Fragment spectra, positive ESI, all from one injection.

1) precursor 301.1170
55.0183=47 <C3H3O+>
70.0654=240 <C4H8N+>
81.0700=47 <C6H9+>
84.0809=74 <C5H10N+>
85.0285=123 <C4H5O2+>
86.0964=118
102.0913=103
116.0706=42 <C5H10NO2+>
123.1167=72
127.0867=47 <C6H11N2O+>
129.1023=49
143.0941=90
193.1385=93
202.1070=43
210.0916=55 <C14H12NO+ (loss of C2H5NO3)>
213.1021=76 <C13H13N2O+ (loss of C3H4O3)>
216.1231=58
226.0735=215 <C13H10N2O2+•>
227.0822=87 <C13H11N2O2+ (loss of C3H6O2)>
227.1178=172 <C14H15N2O+ (loss of C2H2O3)>
229.0972=148 <C13H13N2O2+ (loss of C3H4O2)>
240.0890=137 <C14H12N2O2+•>
241.0970=823 <C14H13N2O2+ (loss of C2H4O2)>
242.1015=78
255.1126=999 <C15H15N2O2+ (loss of CH2O2)>
256.0956=388
283.1072=559 <C16H15N2O3+ (loss of H2O)>
301.1178=150 <C16H17N2O4+ precursor>
ID: Ion C16H17N2O4+, likely [M+H]+ of C16H16N2O4; structure open. Observed at 187 s.

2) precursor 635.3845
87.0441=152 <C4H7O2+>
89.0597=999 <C4H9O2+>
133.0859=504 <C6H13O3+>
177.1121=91 <C8H17O4+>
ID: Likely HO-PEG14-OH, OCCOCCOCCOCCOCCOCCOCCOCCOCCOCCOCCOCCOCCOCCO (C28H58O15, [M+H]+). Class: Organooxygen compounds. Observed at 188 s.
Chance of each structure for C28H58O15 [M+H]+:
  HO-PEG14-OH, OCCOCCOCCOCCOCCOCCOCCOCCOCCOCCOCCOCCOCCOCCO 0.83
  none of these 0.17

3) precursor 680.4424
70.0654=158
75.0443=69 <C3H7O2+>
87.0441=170 <C4H7O2+>
89.0597=999 <C4H9O2+>
103.0389=137 <C4H7O3+>
116.0705=198
126.0549=63
131.0702=54 <C6H11O3+>
133.0858=618 <C6H13O3+>
177.1120=157 <C8H17O4+>
ID: [M+NH4]+ of C30H62O15; a weak lead is OCCOCCOCCOCCOCCOCCOCCCCOCCOCCOCCOCCOCCOCCOCCO or something close to it. Observed at 188 s.
Chance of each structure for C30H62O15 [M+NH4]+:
  CCOCCOCCOCCOCCOCCOCCOCCOCCOCCOCCOCCOCCOCCOCCO 0.30
  OCCOCCOCCOCCOCCOCCOCCCCOCCOCCOCCOCCOCCOCCOCCO 0.17
  none of these 0.53

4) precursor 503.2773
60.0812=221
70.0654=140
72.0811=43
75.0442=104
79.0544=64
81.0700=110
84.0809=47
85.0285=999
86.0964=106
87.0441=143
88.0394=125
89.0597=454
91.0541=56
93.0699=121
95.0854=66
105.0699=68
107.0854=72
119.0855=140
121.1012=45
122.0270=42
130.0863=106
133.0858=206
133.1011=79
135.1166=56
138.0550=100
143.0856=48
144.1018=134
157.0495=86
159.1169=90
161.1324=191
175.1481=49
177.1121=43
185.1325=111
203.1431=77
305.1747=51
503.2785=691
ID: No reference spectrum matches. Candidate ion formulas, none certain: C24H43N2O7S+ (score 0.08, explains 100%). Fragments with one fitting formula: 161.1324 C12H17+, 159.1169 C12H15+, 157.0495 C7H9O4+, 144.1018 C7H14NO2+, 138.0550 C7H8NO2+, 135.1166 C10H15+, 133.1011 C10H13+, 133.0858 C6H13O3+, 130.0863 C6H12NO2+, 119.0855 C9H11+, 107.0854 C8H11+, 105.0699 C8H9+, 95.0854 C7H11+, 93.0699 C7H9+, 91.0541 C7H7+, 89.0597 C4H9O2+, 88.0394 C3H6NO2+, 87.0441 C4H7O2+, 86.0964 C5H12N+, 85.0285 C4H5O2+, 81.0700 C6H9+, 79.0544 C6H7+, 75.0442 C3H7O2+, 70.0654 C4H8N+, 60.0812 C3H10N+. Observed at 189 s.

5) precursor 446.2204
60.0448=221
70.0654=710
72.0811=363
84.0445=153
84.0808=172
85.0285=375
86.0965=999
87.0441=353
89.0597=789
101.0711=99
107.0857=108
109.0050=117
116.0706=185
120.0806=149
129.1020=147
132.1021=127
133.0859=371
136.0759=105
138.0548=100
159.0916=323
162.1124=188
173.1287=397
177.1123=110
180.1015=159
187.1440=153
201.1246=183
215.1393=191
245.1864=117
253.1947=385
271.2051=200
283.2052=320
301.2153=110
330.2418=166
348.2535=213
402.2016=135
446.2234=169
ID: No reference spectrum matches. Formula: undetermined. Fragments with one fitting formula: 173.1287 C8H17N2O2+, 162.1124 C7H16NO3+, 159.0916 C10H11N2+, 138.0548 C7H8NO2+, 136.0759 C8H10NO+, 133.0859 C6H13O3+, 132.1021 C6H14NO2+, 129.1020 C6H13N2O+, 120.0806 C8H10N+, 116.0706 C5H10NO2+, 107.0857 C8H11+, 101.0711 C4H9N2O+, 89.0597 C4H9O2+, 87.0441 C4H7O2+, 86.0965 C5H12N+, 85.0285 C4H5O2+, 84.0808 C5H10N+, 84.0445 C4H6NO+, 72.0811 C4H10N+, 70.0654 C4H8N+, 60.0448 C2H6NO+. Observed at 189 s.

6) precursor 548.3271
59.0496=54 <C3H7O+>
70.0654=89
73.0287=990 <C3H5O2+>
85.0285=55 <C4H5O2+>
86.0965=51
87.0441=497 <C4H7O2+>
88.0474=47
89.0597=999 <C4H9O2+>
117.0546=122 <C5H9O3+>
131.0703=43 <C6H11O3+>
133.0859=585 <C6H13O3+>
177.1121=158 <C8H17O4+>
180.1018=44 <C10H14NO2+>
187.1078=46
205.1071=69 <C9H17O5+>
233.1537=44 <C15H21O2+>
ID: Ion C23H50NO13+, likely [M+NH4]+ of C23H46O13; structure open. Observed at 190 s.
Chance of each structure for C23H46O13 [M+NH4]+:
  O=COCCOCCOCCOCCOCCOCCOCCOCCOCCOCCOCCO (in silico) 0.20
  none of these 0.80

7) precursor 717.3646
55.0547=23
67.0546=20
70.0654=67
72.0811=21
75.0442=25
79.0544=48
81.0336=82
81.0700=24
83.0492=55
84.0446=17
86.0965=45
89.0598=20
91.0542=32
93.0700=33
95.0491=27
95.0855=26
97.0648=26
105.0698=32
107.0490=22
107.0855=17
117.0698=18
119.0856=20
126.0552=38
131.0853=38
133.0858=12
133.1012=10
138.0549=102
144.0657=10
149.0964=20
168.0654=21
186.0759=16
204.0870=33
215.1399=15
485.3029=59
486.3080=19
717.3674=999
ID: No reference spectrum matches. Formula: undetermined. Fragments with one fitting formula: 168.0654 C8H10NO3+, 149.0964 C10H13O+, 144.0657 C6H10NO3+, 138.0549 C7H8NO2+, 133.1012 C10H13+, 133.0858 C6H13O3+, 131.0853 C10H11+, 126.0552 C6H8NO2+, 119.0856 C9H11+, 117.0698 C9H9+, 107.0855 C8H11+, 107.0490 C7H7O+, 105.0698 C8H9+, 97.0648 C6H9O+, 95.0855 C7H11+, 95.0491 C6H7O+, 93.0700 C7H9+, 91.0542 C7H7+, 89.0598 C4H9O2+, 86.0965 C5H12N+, 84.0446 C4H6NO+, 83.0492 C5H7O+, 81.0700 C6H9+, 81.0336 C5H5O+, 79.0544 C6H7+, 75.0442 C3H7O2+, 72.0811 C4H10N+, 70.0654 C4H8N+, 67.0546 C5H7+, 55.0547 C4H7+. Observed at 191 s.

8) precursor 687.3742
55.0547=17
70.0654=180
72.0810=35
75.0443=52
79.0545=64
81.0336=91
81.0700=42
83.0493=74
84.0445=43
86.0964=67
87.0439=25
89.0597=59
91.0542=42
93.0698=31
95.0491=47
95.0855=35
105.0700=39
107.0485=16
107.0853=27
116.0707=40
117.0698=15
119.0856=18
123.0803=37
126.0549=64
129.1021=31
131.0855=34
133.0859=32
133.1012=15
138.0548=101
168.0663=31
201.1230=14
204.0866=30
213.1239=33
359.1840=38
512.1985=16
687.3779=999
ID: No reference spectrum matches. Formula: undetermined. Fragments with one fitting formula: 138.0548 C7H8NO2+, 133.1012 C10H13+, 133.0859 C6H13O3+, 131.0855 C10H11+, 129.1021 C6H13N2O+, 126.0549 C6H8NO2+, 123.0803 C8H11O+, 119.0856 C9H11+, 117.0698 C9H9+, 116.0707 C5H10NO2+, 107.0853 C8H11+, 105.0700 C8H9+, 95.0855 C7H11+, 95.0491 C6H7O+, 93.0698 C7H9+, 91.0542 C7H7+, 89.0597 C4H9O2+, 87.0439 C4H7O2+, 86.0964 C5H12N+, 84.0445 C4H6NO+, 83.0493 C5H7O+, 81.0700 C6H9+, 81.0336 C5H5O+, 79.0545 C6H7+, 75.0443 C3H7O2+, 72.0810 C4H10N+, 70.0654 C4H8N+, 55.0547 C4H7+. Observed at 191 s.

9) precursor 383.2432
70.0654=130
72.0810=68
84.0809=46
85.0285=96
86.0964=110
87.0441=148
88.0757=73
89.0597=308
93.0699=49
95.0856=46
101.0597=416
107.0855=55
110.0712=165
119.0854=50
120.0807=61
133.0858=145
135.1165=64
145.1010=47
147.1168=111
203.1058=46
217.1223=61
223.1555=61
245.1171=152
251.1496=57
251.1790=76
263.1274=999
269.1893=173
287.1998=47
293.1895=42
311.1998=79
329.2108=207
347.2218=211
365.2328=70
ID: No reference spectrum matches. Formula: undetermined. Losses from the precursor: 2 H2O to 347.2218, 3 H2O to 329.2108. Fragments with one fitting formula: 147.1168 C11H15+, 135.1165 C10H15+, 133.0858 C6H13O3+, 120.0807 C8H10N+, 119.0854 C9H11+, 110.0712 C5H8N3+, 107.0855 C8H11+, 101.0597 C5H9O2+, 89.0597 C4H9O2+, 88.0757 C4H10NO+, 87.0441 C4H7O2+, 86.0964 C5H12N+, 85.0285 C4H5O2+, 72.0810 C4H10N+, 70.0654 C4H8N+. Observed at 191 s.

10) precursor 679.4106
87.0441=176 <C4H7O2+>
89.0597=999 <C4H9O2+>
133.0858=490 <C6H13O3+>
177.1120=93 <C8H17O4+>
ID: Likely HO-PEG15-OH, OCCOCCOCCOCCOCCOCCOCCOCCOCCOCCOCCOCCOCCOCCOCCO (C30H62O16, [M+H]+). Observed at 192 s.
Chance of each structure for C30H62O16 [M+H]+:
  HO-PEG15-OH, OCCOCCOCCOCCOCCOCCOCCOCCOCCOCCOCCOCCOCCOCCOCCO 0.86
  none of these 0.14

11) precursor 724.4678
87.0441=186 <C4H7O2+>
89.0597=999 <C4H9O2+>
103.0389=165 <C4H7O3+>
131.0703=57 <C6H11O3+>
133.0858=599 <C6H13O3+>
177.1120=145 <C8H17O4+>
ID: Ion formula probably C32H70NO16+. Observed at 192 s.
Chance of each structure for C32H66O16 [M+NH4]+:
  OCCOCCOCCOCCOCCOCCOCCOCCCCOCCOCCOCCOCCOCCOCCOCCO (in silico) 0.11
  CCOCCOCCOCCOCCOCCOCCOCCOCCOCCOCCOCCOCCOCCOCCOCCO 0.04
  none of these 0.85

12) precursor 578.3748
59.0496=143 <C3H7O+>
60.0812=91
81.0700=54 <C6H9+>
85.0285=569 <C4H5O2+>
87.0441=201 <C4H7O2+>
89.0597=999 <C4H9O2+>
103.0753=161 <C5H11O2+>
122.0270=44
123.1167=48 <C9H15+>
130.0862=137
133.0858=470 <C6H13O3+>
144.1019=108
147.1016=53 <C7H15O3+>
151.1118=63 <C10H15O+>
169.1223=53 <C10H17O2+>
177.1122=89 <C8H17O4+>
253.1432=166 <C14H21O4+>
433.2367=476
434.2399=90
ID: Ion C25H56NO13+, likely [M+NH4]+ of C25H52O13; structure open. This scan alone may not settle the call. Observed at 194 s.
Chance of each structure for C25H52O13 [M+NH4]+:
  COCCOCCOCCOCCOCCOCCOCCOCCOCCOCCOCCOCCO 0.30
  CC(O)COCCOCCOCCOCCOCCOCCOCCOCCOCCOCCOCCO 0.10
  OCCCOCCOCCOCCOCCOCCOCCOCCOCCOCCOCCOCCO (in silico) 0.03
  none of these 0.57

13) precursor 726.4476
59.0496=100 <C3H7O+>
87.0441=901 <C4H7O2+>
89.0597=999 <C4H9O2+>
90.0630=49
103.0753=98 <C5H11O2+>
131.0702=247 <C6H11O3+>
133.0858=580 <C6H13O3+>
175.0965=149 <C8H15O4+>
177.1121=157 <C8H17O4+>
ID: Ion C31H68NO17+, likely [M+NH4]+ of C31H64O17; structure open. Observed at 195 s.

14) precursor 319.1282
210.0913=43 <C14H12NO+>
214.0863=48 <C13H12NO2+>
227.0821=56 <C13H11N2O2+ (loss of C3H8O3)>
227.1176=106 <C14H15N2O+ (loss of C2H4O4)>
228.1020=72 <C14H14NO2+ (loss of C2H5NO3)>
240.0880=49
241.0973=119 <C14H13N2O2+ (loss of C2H6O3)>
255.1125=999 <C15H15N2O2+ (loss of CH2O2 + H2O)>
256.0955=467
257.1282=40 <C15H17N2O2+ (loss of CH2O3)>
283.1071=241 <C16H15N2O3+ (loss of 2 H2O)>
284.0883=69
301.1175=347 <C16H17N2O4+ (loss of H2O)>
302.1008=475
303.1045=41
ID: Ion C16H19N2O5+, likely [M+H]+ of C16H18N2O5; structure open. Observed at 195 s.
Chance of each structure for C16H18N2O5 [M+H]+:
  C=CC1=C(C)C(=O)NC1=CC1(O)NC(=O)C(CCC(=O)O)=C1C 0.16
  C=CC1=C(C)C(=O)NC1(O)C=C1NC(=O)C(CCC(=O)O)=C1C 0.15
  C=CC1=C(C)C(O)(C=C2NC(=O)C(CCC(=O)O)=C2C)NC1=O 0.12
  C=CC1=C(C)C(=CC2(O)NC(=O)C(CCC(=O)O)=C2C)NC1=O 0.12
  none of these 0.45

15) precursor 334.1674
69.0702=125 <C5H9+>
70.0654=360 <C4H8N+>
72.0811=124 <C4H10N+>
79.0544=181 <C6H7+>
81.0700=285 <C6H9+>
85.0285=191 <C4H5O2+>
86.0965=446 <C5H12N+>
88.0393=316 <C3H6NO2+>
93.0699=433 <C7H9+>
95.0856=203 <C7H11+>
107.0855=287 <C8H11+>
120.0114=122 <C3H6NO2S+>
121.0647=188 <C8H9O+>
121.1012=117
122.0269=395 <C3H8NO2S+>
127.0753=163 <C7H11O2+>
133.1011=204 <C10H13+>
135.0807=123 <C9H11O+>
135.1167=999 <C10H15+>
139.0755=134 <C8H11O2+>
149.0963=186 <C10H13O+>
149.1324=266 <C11H17+>
159.1169=181 <C12H15+>
162.0551=141 <C9H8NO2+>
177.1273=541 <C12H17O+>
195.1379=386 <C12H19O2+>
227.1096=178 <C12H19O2S+>
229.0974=166
241.0970=574
242.1005=213
255.1130=187
283.1073=562
284.1104=228
301.1178=191
316.1581=213 <C15H26NO4S+ (loss of H2O)>
334.1675=142 <C15H28NO5S+ precursor>
ID: Ion formula probably C15H28NO5S+. Observed at 195 s.

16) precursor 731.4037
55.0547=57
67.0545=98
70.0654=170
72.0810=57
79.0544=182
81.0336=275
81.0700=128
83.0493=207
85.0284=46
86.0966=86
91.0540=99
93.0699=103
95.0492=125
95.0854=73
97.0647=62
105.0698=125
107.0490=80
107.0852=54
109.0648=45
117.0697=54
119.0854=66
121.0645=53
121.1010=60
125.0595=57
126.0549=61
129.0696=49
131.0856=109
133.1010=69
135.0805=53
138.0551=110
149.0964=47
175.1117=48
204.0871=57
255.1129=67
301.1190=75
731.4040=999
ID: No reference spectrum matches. Formula: undetermined. Fragments with one fitting formula: 149.0964 C10H13O+, 138.0551 C7H8NO2+, 135.0805 C9H11O+, 133.1010 C10H13+, 131.0856 C10H11+, 129.0696 C10H9+, 126.0549 C6H8NO2+, 125.0595 C7H9O2+, 121.0645 C8H9O+, 119.0854 C9H11+, 117.0697 C9H9+, 109.0648 C7H9O+, 107.0852 C8H11+, 107.0490 C7H7O+, 105.0698 C8H9+, 97.0647 C6H9O+, 95.0854 C7H11+, 95.0492 C6H7O+, 93.0699 C7H9+, 91.0540 C7H7+, 86.0966 C5H12N+, 85.0284 C4H5O2+, 83.0493 C5H7O+, 81.0700 C6H9+, 81.0336 C5H5O+, 79.0544 C6H7+, 72.0810 C4H10N+, 70.0654 C4H8N+, 67.0545 C5H7+, 55.0547 C4H7+. Observed at 195 s.

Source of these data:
Sample origin: Homo sapiens
Instrument: Q Exactive
Study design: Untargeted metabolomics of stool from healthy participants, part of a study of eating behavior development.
Method: C18 RP-UHPLC, Q Exactive, positive mode
Clinical group: healthy
Extract: ethanol-water (9:1)
Material: stool
Data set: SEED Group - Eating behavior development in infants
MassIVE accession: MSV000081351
